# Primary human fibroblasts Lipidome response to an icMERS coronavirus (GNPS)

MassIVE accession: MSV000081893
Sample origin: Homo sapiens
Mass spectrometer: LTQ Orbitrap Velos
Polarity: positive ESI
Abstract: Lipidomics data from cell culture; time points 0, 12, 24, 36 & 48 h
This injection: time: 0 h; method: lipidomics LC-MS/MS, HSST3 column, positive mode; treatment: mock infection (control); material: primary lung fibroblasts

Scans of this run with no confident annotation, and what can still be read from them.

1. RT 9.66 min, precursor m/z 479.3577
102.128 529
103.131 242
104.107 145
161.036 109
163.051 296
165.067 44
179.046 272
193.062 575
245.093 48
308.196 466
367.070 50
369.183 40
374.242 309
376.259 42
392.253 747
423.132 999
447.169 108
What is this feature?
Small ions: 104.107 C5H14NO+, 102.128 C6H16N+. No confident formula. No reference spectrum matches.

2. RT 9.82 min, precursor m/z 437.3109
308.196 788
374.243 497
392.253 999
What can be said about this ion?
Best ion formula, uncertain: C23H41N4O4+. Confidence 0.54.
Assigned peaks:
  m/z 392.253 C21H34N3O4+ (loss of C2H7N)
  m/z 374.243 C21H32N3O3+ (loss of C2H9NO)
  m/z 308.196 C16H26N3O3+ (loss of C7H15NO)

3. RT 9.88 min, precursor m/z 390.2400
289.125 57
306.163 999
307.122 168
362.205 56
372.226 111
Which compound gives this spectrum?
Ranked ion formulas (unconfirmed): C18H36N3O4S+ (score 0.35, explains 43%). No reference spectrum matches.

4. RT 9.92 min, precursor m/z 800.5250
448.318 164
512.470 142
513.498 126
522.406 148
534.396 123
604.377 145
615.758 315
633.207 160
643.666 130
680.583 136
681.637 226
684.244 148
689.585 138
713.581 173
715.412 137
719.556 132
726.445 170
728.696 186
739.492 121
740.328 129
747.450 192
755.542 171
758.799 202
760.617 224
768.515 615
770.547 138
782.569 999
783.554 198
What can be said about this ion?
Best ion formula, uncertain: C42H70N7O8+. Another ion of the same compound would help confirm this. Much of the strong signal is not assigned to this ion.

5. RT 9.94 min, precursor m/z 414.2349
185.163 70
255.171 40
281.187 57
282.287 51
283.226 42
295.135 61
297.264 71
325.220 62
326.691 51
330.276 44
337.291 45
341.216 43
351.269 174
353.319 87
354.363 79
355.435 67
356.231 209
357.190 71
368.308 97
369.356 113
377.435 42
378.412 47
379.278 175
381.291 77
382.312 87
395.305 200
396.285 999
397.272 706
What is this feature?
The ion is C21H33N3NaO4+. Another ion of the same compound would help confirm this.

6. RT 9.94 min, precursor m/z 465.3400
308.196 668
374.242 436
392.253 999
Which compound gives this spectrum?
Ranked ion formulas (unconfirmed): C25H45N4O4+ (score 0.08, explains 96%). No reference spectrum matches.

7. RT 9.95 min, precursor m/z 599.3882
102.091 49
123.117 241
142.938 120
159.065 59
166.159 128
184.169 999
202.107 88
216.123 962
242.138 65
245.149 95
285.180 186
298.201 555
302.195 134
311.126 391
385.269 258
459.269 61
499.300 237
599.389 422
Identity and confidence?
Best ion formula, uncertain: C31H55N2O9+. Confidence 0.67.
Assigned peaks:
  m/z 599.389 precursor
  m/z 499.300 C25H43N2O8+ (loss of C6H12O)
  m/z 459.269 C22H39N2O8+ (loss of C9H16O)
  m/z 385.269 C20H37N2O5+
  m/z 311.126 C19H19O4+
  m/z 302.195 C15H28NO5+
  m/z 298.201 C16H28NO4+
  m/z 285.180 C14H25N2O4+
  m/z 245.149 C11H21N2O4+
  m/z 242.138 C12H20NO4+
  m/z 216.123 C10H18NO4+
  m/z 202.107 C9H16NO4+
  m/z 184.169 C11H22NO+
  m/z 166.159 C11H20N+
  m/z 159.065 C7H11O4+
  m/z 123.117 C9H15+
  m/z 102.091 C5H12NO+

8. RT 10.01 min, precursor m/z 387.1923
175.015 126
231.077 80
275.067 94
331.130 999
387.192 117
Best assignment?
Neutral losses: C4H8 to 331.130. Ranked ion formulas (unconfirmed): C19H32O6P+ (score 0.13, explains 100%). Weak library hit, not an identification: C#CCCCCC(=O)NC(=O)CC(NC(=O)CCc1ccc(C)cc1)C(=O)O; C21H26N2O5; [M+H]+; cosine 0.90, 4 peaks.

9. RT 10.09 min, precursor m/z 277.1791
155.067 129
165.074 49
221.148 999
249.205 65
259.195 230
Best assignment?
The ion is C17H25O3+. This scan alone may not settle the call. Much of the strong signal is not assigned to this ion.

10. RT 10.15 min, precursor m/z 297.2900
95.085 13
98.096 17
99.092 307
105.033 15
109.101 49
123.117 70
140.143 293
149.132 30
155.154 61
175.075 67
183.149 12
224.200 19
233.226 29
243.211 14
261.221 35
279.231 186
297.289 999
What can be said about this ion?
Ion C18H37N2O+, likely [M+H]+ of C18H36N2O; structure open. Confidence 0.84.
Assigned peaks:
  m/z 297.289 precursor
  m/z 233.226 C17H29+ (loss of CH8N2O)
  m/z 224.200 C14H26NO+ (loss of C4H11N)
  m/z 183.149 C10H19N2O+ (loss of C8H18)
  m/z 155.154 C9H19N2+ (loss of C9H18O)
  m/z 149.132 C11H17+ (loss of C7H20N2O)
  m/z 140.143 C9H18N+ (loss of C9H19NO)
  m/z 123.117 C9H15+ (loss of C9H22N2O)
  m/z 109.101 C8H13+ (loss of C10H24N2O)
  m/z 99.092 C5H11N2+ (loss of C13H26O)
  m/z 98.096 C6H12N+ (loss of C12H25NO)
  m/z 95.085 C7H11+
Possible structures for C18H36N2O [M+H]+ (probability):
  N-(2,2,6,6-tetramethylpiperidin-4-yl)nonanamide, CCCCCCCCC(=O)NC1CC(C)(C)NC(C)(C)C1: 0.16
  CC1(C)CC(OC2CC(C)(C)NC(C)(C)C2)CC(C)(C)N1: 0.14
  CC1(C)CCCC(C)(C)N1N1C(C)(C)CC(O)CC1(C)C: 0.10
  other: 0.60

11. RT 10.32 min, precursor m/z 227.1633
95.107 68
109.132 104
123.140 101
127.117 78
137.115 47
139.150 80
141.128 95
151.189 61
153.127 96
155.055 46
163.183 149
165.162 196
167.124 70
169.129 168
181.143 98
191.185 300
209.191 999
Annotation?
Best ion formula, uncertain: C13H23O3+. Much of the strong signal is not assigned to this ion.

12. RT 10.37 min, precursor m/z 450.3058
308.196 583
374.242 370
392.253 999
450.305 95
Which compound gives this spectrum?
No confident formula. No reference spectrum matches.

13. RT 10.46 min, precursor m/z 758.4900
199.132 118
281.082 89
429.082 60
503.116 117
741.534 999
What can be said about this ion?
The ion is C36H72NO15+. This scan alone may not settle the call. Much of the strong signal is not assigned to this ion.

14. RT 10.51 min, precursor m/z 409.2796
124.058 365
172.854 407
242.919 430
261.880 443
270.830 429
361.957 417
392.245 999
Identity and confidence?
The ion is C21H37N4O4+. Another ion of the same compound would help confirm this.

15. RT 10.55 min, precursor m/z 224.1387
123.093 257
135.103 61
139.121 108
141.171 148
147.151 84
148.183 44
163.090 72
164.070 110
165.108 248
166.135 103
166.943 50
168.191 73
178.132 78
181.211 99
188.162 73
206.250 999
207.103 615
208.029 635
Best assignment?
The ion is C11H18N3O2+. This scan alone may not settle the call. Much of the strong signal is not assigned to this ion.

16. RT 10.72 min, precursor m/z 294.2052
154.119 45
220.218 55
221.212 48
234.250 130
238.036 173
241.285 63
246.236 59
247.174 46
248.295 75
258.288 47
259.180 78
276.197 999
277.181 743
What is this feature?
Best ion formula, uncertain: C17H28NO3+.

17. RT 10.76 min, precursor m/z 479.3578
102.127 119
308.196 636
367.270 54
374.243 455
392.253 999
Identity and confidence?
Small ions: 102.127 C6H16N+. Ranked ion formulas (unconfirmed): C26H47N4O4+ (score 0.08, explains 76%). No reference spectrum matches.

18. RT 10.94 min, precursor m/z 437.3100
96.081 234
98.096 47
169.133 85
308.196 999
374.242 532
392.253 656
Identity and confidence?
Best ion formula, uncertain: C23H41N4O4+. Confidence 0.54.
Assigned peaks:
  m/z 392.253 C21H34N3O4+ (loss of C2H7N)
  m/z 374.242 C21H32N3O3+ (loss of C2H9NO)
  m/z 308.196 C16H26N3O3+ (loss of C7H15NO)
  m/z 169.133 C9H17N2O+
  m/z 98.096 C6H12N+
  m/z 96.081 C6H10N+

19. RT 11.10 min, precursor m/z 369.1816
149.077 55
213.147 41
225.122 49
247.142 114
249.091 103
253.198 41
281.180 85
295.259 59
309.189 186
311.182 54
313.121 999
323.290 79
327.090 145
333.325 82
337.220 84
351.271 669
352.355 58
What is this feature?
Best ion formula, uncertain: C21H25N2O4+. This scan alone may not settle the call.
